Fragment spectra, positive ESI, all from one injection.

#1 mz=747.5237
311.2952(1) = C20H39O2+
312.2966(1)
463.2531(1) = C20H40NaO10+
747.5237(100) = C38H76NaO12+ precursor
-> Tentative composition C38H76NaO12+. Confidence 0.84. Retention 7.9 min.

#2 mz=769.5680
89.0594(7) = C4H9O2+
133.0846(11)
177.1118(5) = C8H17O4+
311.2948(100) = C20H39O2+
312.2988(27)
313.2982(4)
767.4938(5)
769.5665(19) = C40H81O13+ precursor
-> Ion C40H81O13+, likely [M+H]+ of C40H80O13; structure open. This scan alone may not settle the call. Confidence 0.81. Retention 7.9 min.
Structure candidates for C40H80O13 [M+H]+, most likely first: 38% CCCCCCCCCCCCCCCCCC(=O)OCCOCCOCCOCCOCCOCCOCCOCCOCCOCCOCCO; 62% other

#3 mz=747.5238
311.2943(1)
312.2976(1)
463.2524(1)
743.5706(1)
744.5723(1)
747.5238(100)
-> Tentatively CCCCCCCCCCCCCCCCCC(=O)OCCOCCOCCOCCOCCOCCOCCOCCOCCOCCO or a related isomer (C38H76O12, [M+Na]+). Retention 7.9 min.

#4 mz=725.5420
89.0602(6) = C4H9O2+
133.0850(5) = C6H13O3+
177.1118(4) = C8H17O4+
311.2943(100) = C20H39O2+
312.2974(24)
725.5385(11) = C38H77O12+ precursor
-> Tentatively CCCCCCCCCCCCCCCCCC(=O)OCCOCCOCCOCCOCCOCCOCCOCCOCCOCCO or a related isomer (C38H76O12, [M+H]+). Confidence 0.58. Retention 7.9 min.
Structure candidates for C38H76O12 [M+H]+, most likely first: 58% CCCCCCCCCCCCCCCCCC(=O)OCCOCCOCCOCCOCCOCCOCCOCCOCCOCCO; 42% other

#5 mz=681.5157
133.0860(4) = C6H13O3+
311.2949(100) = C20H39O2+
312.2978(23)
679.4433(5)
681.5162(12) = C36H73O11+ precursor
-> Ion C36H73O11+, likely [M+H]+ of C36H72O11; structure open. This scan alone may not settle the call. Confidence 0.77. Retention 7.9 min.
Structure candidates for C36H72O11 [M+H]+, most likely first: 28% CCCCCCCCCCCCCCCCCC(=O)OCCOCCOCCOCCOCCOCCOCCOCCOCCO; 72% other

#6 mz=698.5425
89.0601(4) = C4H9O2+
311.2949(100) = C20H39O2+
312.2974(25)
419.2270(6)
681.5151(7) = C36H73O11+ loss of NH3
698.5412(39) = C36H76NO11+ precursor
-> Likely CCCCCCCCCCCCCCCCCC(=O)OCCOCCOCCOCCOCCOCCOCCOCCOCCO or a close isomer (C36H72O11, [M+NH4]+). Confidence 0.70. Retention 7.9 min.
Structure candidates for C36H72O11 [M+NH4]+, most likely first: 70% CCCCCCCCCCCCCCCCCC(=O)OCCOCCOCCOCCOCCOCCOCCOCCOCCO; 30% other

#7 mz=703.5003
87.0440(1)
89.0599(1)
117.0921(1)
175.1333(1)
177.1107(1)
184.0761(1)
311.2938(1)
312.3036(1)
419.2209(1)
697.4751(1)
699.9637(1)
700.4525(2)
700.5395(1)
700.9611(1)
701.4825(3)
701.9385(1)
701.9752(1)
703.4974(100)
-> Tentative composition C36H72NaO11+. This scan alone may not settle the call. Retention 7.9 min.

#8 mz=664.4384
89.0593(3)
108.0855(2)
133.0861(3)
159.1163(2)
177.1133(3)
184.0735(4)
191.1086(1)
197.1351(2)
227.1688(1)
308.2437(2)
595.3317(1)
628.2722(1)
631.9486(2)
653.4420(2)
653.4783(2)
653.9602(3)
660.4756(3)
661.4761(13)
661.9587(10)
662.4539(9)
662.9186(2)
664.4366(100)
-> Small ions: 159.1163 C12H15+, 133.0861 C6H13O3+, 89.0593 C4H9O2+. No formula scored well. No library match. Retention 8.0 min.

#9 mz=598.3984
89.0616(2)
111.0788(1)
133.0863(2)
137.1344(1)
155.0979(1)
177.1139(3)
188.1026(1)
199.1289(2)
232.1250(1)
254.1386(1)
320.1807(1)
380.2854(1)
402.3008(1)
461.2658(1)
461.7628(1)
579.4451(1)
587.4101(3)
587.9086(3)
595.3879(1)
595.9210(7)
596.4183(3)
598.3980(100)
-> Small ions: 133.0863 C6H13O3+. No formula scored well. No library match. Retention 8.0 min.

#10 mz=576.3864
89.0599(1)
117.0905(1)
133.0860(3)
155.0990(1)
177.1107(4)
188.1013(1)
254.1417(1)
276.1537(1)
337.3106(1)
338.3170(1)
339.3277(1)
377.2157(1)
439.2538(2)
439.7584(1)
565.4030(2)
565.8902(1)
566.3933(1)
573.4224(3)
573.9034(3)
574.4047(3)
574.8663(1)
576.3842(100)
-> Small ions: 133.0860 C6H13O3+, 89.0599 C4H9O2+. No formula scored well. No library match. Retention 8.0 min.

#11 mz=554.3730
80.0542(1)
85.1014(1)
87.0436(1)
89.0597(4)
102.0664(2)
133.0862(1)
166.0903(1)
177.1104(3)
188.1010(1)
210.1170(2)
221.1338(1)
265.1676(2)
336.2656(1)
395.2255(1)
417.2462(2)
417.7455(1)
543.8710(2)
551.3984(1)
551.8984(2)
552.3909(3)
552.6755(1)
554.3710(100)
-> Small ions: 133.0862 C6H13O3+, 89.0597 C4H9O2+, 87.0436 C4H7O2+, 85.1014 C6H13+. No formula scored well. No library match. Retention 8.1 min.

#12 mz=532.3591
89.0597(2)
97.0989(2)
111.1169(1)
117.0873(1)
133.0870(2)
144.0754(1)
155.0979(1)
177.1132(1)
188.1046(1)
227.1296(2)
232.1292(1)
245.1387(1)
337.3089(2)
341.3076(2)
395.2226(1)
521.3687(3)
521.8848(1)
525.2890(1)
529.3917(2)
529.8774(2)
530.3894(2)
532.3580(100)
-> Small ions: 111.1169 C8H15+, 89.0597 C4H9O2+. No formula scored well. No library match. Retention 8.1 min.

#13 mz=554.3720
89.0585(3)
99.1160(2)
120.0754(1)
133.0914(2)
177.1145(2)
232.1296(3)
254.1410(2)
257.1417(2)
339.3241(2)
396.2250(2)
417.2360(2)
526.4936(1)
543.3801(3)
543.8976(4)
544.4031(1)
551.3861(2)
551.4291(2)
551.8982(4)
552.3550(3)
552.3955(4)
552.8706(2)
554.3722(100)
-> No formula scored well. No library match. Retention 8.1 min.

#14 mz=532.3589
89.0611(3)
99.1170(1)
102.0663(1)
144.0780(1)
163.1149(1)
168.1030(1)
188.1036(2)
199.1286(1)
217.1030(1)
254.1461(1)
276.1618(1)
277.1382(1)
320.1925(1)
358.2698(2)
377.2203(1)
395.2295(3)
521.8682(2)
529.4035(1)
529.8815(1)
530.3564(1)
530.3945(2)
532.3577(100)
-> Small ions: 102.0663 C3H8N3O+, 99.1170 C7H15+. No formula scored well. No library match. Retention 8.1 min.

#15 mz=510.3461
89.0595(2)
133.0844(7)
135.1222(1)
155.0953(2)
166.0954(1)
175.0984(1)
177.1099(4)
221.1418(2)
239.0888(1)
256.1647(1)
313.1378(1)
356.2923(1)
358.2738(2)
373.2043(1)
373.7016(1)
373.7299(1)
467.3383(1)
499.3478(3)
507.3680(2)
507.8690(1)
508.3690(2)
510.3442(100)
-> Tentative composition C25H54NO5P2+. This scan alone may not settle the call. Retention 8.1 min.

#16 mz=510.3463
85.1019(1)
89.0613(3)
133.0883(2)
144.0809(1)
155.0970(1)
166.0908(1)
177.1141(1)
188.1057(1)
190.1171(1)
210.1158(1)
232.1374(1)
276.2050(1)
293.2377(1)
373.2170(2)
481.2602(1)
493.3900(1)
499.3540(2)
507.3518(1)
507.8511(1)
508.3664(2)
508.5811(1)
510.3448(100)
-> Tentative composition C25H54NO5P2+. This scan alone may not settle the call. Retention 8.1 min.

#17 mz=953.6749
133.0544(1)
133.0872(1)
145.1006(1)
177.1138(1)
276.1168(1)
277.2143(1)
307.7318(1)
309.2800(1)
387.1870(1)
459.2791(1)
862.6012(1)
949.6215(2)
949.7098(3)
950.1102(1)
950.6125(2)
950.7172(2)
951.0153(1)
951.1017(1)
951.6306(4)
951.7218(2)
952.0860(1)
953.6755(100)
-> Tentative composition C48H98NaO16+. This ion alone may not settle the call. Retention 8.1 min.

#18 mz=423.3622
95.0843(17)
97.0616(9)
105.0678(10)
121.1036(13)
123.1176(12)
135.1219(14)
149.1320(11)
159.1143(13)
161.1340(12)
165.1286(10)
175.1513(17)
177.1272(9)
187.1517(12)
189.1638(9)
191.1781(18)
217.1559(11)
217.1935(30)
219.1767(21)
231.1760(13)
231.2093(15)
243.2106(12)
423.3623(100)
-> Ion formula C30H47O+; adduct and structure open. This scan alone may not settle the call. Retention 8.1 min.

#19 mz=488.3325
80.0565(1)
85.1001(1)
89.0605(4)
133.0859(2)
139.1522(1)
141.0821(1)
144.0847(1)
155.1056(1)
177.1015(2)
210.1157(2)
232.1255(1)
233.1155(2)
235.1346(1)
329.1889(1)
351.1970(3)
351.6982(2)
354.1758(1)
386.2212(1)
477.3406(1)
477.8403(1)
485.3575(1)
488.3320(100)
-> Small ions: 133.0859 C6H13O3+. No formula scored well. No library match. Retention 8.1 min.

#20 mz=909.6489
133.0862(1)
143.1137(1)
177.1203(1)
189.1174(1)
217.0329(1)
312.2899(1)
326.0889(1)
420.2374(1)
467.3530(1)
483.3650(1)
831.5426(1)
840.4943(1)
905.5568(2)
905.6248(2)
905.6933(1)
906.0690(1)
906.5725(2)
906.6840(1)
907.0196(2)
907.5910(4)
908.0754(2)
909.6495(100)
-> Tentative composition C46H94NaO15+. This ion alone may not settle the call. Retention 8.1 min.

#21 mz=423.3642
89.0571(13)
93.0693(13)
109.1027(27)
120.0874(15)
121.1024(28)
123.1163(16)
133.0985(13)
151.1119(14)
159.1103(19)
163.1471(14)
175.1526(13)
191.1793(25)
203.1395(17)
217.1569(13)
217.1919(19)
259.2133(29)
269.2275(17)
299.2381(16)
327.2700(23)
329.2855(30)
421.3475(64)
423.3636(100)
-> Tentative composition C30H47O+. This scan alone may not settle the call. Retention 8.1 min.

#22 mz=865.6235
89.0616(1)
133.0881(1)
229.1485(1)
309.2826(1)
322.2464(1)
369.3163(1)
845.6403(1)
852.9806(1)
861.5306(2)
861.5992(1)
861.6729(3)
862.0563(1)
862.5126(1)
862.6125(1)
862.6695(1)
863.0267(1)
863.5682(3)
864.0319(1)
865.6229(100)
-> Tentative composition C44H90NaO14+. This ion alone may not settle the call. Retention 8.2 min.
